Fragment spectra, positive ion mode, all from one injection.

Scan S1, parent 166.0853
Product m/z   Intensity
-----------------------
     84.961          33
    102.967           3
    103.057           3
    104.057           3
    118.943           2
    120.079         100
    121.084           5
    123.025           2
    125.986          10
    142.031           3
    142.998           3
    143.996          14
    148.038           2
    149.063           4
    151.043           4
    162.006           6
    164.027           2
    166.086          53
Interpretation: Likely Phenylalanine, NC(Cc1ccccc1)C(=O)O (C9H11NO2, [M+H]+). This scan alone may not settle the call. RT = 0.6 min.
Candidates for C9H11NO2 [M+H]+, with the chance of each: Phenylalanine, NC(Cc1ccccc1)C(=O)O 0.83 | none of these 0.17
Peak formulas, by exact mass: 120.079 C8H10N+ phenylalanine immonium | 166.086 precursor

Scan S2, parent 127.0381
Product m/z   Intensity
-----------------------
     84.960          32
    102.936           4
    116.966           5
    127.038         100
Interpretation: The ion is C6H7O3+. This scan alone may not settle the call. RT = 0.6 min

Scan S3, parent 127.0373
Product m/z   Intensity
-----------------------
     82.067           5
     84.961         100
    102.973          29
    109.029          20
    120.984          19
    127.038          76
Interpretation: Ion formula probably C6H7O3+. Some main peaks are unassigned, so the spectrum may be mixed. RT = 0.7 min

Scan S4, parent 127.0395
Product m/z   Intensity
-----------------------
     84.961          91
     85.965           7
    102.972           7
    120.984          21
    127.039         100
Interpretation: Reads as inorganic or metal-containing ion. RT = 0.7 min

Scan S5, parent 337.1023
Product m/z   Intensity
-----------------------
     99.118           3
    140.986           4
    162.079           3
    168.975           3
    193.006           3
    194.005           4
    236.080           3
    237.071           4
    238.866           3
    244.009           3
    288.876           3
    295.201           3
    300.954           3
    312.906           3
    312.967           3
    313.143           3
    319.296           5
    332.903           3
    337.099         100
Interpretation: The ion is C18H18NaO5+. Another ion of the same compound would help confirm this. RT = 0.9 min

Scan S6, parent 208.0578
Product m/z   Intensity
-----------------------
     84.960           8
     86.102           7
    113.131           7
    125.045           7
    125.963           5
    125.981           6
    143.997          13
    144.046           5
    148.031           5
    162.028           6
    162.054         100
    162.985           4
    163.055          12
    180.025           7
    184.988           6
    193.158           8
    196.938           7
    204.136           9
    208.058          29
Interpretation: Ion C10H10NO4+, likely [M+H]+ of C10H9NO4; structure open. This scan alone may not settle the call. RT = 1.5 min.
Candidates for C10H9NO4 [M+H]+, with the chance of each: 2-(6-hydroxy-2-oxo-1,3-dihydroindol-3-yl)acetic acid, O=C(O)CC1C(=O)Nc2cc(O)ccc21 0.07 | 2-(7-hydroxy-2-oxo-1,3-dihydroindol-3-yl)acetic acid, O=C(O)CC1C(=O)Nc2c(O)cccc21 0.06 | 2-(5-hydroxy-2-oxo-1,3-dihydroindol-3-yl)acetic acid, O=C(O)CC1C(=O)Nc2ccc(O)cc21 (in silico) 0.04 | none of these 0.83
Peak formulas, by exact mass: 125.981 C4NO4+ loss of C6H10 | 144.046 C9H6NO+ loss of CH2O2 + H2O | 162.054 C9H8NO2+ loss of CH2O2 | 208.058 precursor

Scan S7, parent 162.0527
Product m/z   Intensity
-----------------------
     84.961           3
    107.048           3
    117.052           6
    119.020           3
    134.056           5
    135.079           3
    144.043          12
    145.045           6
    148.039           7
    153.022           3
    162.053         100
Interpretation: Ion formula probably C9H8NO2+. May be an in-source fragment. RT = 1.5 min

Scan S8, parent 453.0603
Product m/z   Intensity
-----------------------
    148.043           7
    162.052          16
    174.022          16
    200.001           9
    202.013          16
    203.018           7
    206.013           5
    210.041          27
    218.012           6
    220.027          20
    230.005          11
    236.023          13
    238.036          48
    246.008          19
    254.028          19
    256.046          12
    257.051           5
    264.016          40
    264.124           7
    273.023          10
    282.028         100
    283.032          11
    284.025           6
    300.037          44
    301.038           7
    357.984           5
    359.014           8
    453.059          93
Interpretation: Ranked ion formulas (unconfirmed): C15H21N2O10S2+ 0.09. RT = 1.5 min

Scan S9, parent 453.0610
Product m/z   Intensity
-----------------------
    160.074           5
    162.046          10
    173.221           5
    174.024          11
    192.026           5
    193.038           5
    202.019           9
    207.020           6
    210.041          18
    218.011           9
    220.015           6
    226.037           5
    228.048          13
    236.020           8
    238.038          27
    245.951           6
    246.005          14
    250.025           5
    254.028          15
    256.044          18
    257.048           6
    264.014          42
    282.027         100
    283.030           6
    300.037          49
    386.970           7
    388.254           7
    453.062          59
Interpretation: Ranked ion formulas (unconfirmed): C13H18N4O12P+ 0.12. RT = 1.6 min

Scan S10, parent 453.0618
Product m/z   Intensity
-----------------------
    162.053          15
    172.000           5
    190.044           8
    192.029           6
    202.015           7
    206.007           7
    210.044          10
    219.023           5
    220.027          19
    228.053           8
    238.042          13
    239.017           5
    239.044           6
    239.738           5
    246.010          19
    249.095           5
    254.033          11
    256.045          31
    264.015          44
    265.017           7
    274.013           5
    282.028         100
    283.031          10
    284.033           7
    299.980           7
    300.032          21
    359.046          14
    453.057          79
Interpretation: Ranked ion formulas (unconfirmed): C13H18N4O12P+ 0.24. RT = 1.6 min

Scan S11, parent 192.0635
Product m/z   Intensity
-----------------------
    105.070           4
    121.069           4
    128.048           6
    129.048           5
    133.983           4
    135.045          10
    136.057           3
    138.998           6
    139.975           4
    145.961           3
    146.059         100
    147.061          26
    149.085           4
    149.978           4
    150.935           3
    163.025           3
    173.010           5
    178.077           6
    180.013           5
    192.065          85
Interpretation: [M+H]+ of C10H9NO3; best candidate, uncertain: 5-hydroxyindole-3-acetic acid, O=C(O)Cc1c[nH]c2ccc(O)cc12. Class: Indoles and derivatives. This scan alone may not settle the call. RT = 2.1 min.
Candidates for C10H9NO3 [M+H]+, with the chance of each: 5-hydroxyindole-3-acetic acid, O=C(O)Cc1c[nH]c2ccc(O)cc12 0.59 | none of these 0.41
Peak formulas, by exact mass: 128.048 C9H6N+ loss of CH2O2 + H2O | 135.045 C8H7O2+ loss of C2H3NO | 146.059 C9H8NO+ loss of CH2O2 | 192.065 precursor

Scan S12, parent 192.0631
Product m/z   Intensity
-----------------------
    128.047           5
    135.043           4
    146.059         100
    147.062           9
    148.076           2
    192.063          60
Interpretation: [M+H]+ of C10H9NO3; best candidate, uncertain: 5-hydroxyindole-3-acetic acid, O=C(O)Cc1c[nH]c2ccc(O)cc12. RT = 2.1 min.
Candidates for C10H9NO3 [M+H]+, with the chance of each: 5-hydroxyindole-3-acetic acid, O=C(O)Cc1c[nH]c2ccc(O)cc12 0.62 | none of these 0.38
Peak formulas, by exact mass: 146.059 C9H8NO+ loss of CH2O2 | 192.063 precursor

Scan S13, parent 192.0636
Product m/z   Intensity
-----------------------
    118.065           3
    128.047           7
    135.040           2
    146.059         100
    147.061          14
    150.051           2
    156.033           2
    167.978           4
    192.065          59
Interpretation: [M+H]+ of C10H9NO3; best candidate, uncertain: 5-hydroxyindole-3-acetic acid, O=C(O)Cc1c[nH]c2ccc(O)cc12. Class: Indoles and derivatives. This scan alone may not settle the call. RT = 2.1 min.
Candidates for C10H9NO3 [M+H]+, with the chance of each: 5-hydroxyindole-3-acetic acid, O=C(O)Cc1c[nH]c2ccc(O)cc12 0.59 | none of these 0.41
Peak formulas, by exact mass: 128.047 C9H6N+ loss of CH2O2 + H2O | 146.059 C9H8NO+ loss of CH2O2 | 192.065 precursor

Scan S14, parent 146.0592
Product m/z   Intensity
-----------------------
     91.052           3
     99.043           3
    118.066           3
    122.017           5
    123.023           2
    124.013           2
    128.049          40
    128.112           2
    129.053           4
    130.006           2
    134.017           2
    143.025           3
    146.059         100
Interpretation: The ion is C9H8NO+. This scan alone may not settle the call. RT = 2.2 min.
Peak formulas, by exact mass: 91.052 C7H7+ loss of C2HNO | 118.066 C8H8N+ loss of CO | 128.049 C9H6N+ loss of H2O | 146.059 precursor

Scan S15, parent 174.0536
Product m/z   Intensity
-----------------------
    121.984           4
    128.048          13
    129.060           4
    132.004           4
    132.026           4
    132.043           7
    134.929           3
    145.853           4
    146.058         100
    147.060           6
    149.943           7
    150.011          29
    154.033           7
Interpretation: The ion is C10H8NO2+. This scan alone may not settle the call. RT = 2.2 min.
Candidates, with the chance of each: (2-oxo-2,3-dihydro-1H-indol-3-yl)acetic acid, O=C(O)CC1C(O)=Nc2ccccc21 as [M+H-H2O]+ 0.08 | N-Phenylmaleimide, O=C1C=CC(=O)N1c1ccccc1 as [M+H]+ 0.03 | none of these 0.89
Peak formulas, by exact mass: 128.048 C9H6N+ loss of CH2O2 | 132.043 C8H6NO+ loss of C2H2O | 146.058 C9H8NO+ loss of CO

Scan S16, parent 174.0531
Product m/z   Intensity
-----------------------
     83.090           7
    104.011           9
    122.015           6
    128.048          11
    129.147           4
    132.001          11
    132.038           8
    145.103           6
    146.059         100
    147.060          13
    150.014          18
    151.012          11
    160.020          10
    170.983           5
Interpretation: The ion is C10H8NO2+. This scan alone may not settle the call. RT = 2.2 min.
Candidates, with the chance of each: (2-oxo-2,3-dihydro-1H-indol-3-yl)acetic acid, O=C(O)CC1C(O)=Nc2ccccc21 as [M+H-H2O]+ 0.07 | N-Phenylmaleimide, O=C1C=CC(=O)N1c1ccccc1 as [M+H]+ 0.03 | none of these 0.90
Peak formulas, by exact mass: 128.048 C9H6N+ loss of CH2O2 | 146.059 C9H8NO+ loss of CO

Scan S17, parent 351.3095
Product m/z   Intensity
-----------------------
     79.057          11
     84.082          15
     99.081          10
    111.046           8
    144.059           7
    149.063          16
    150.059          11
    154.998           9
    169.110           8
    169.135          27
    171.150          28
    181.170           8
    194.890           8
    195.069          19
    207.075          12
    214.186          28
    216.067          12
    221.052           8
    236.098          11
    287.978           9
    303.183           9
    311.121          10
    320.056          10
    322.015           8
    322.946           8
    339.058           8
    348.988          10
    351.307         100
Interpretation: Fragments with one fitting formula: 171.150 C9H19N2O+, 84.082 C5H10N+. Often a marker: 84.082 (lysine or pipecolate immonium); isomers are possible. RT = 2.4 min

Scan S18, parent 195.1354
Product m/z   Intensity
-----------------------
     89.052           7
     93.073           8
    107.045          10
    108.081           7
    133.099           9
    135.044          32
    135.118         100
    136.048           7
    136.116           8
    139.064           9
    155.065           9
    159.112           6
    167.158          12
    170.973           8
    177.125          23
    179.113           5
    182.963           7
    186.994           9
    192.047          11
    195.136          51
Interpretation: The ion is C12H19O2+. This scan alone may not settle the call. RT = 2.5 min

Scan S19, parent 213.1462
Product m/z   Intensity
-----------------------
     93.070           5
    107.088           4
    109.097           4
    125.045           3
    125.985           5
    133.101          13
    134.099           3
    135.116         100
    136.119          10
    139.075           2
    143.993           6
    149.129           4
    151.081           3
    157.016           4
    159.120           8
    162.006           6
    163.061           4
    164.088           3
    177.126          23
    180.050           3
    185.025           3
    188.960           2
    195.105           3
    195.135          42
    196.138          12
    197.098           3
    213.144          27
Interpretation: Ion C12H21O3+, likely [M+H]+ of C12H20O3; structure open. This scan alone may not settle the call. RT = 2.5 min.
Candidates for C12H20O3 [M+H]+, with the chance of each: cucurbic acid, CCC=CCC1C(O)CCC1CC(=O)O 0.24 | none of these 0.76
Peak formulas, by exact mass: 93.070 C7H9+ loss of C5H12O3 | 133.101 C10H13+ loss of C2H8O3 | 135.116 C10H15+ loss of C2H6O3 | 177.126 C12H17O+ loss of 2 H2O | 195.135 C12H19O2+ loss of H2O

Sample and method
Species: Homo sapiens
Instrument: impact
Preparation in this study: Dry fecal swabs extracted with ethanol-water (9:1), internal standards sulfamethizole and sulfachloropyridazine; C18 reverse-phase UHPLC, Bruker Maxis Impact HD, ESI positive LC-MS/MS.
Time: day 24
Method: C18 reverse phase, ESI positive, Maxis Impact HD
Material: feces
Clinical group: healthy
Extract: ethanol-water (9:1)
Title: Malawi Legume Study
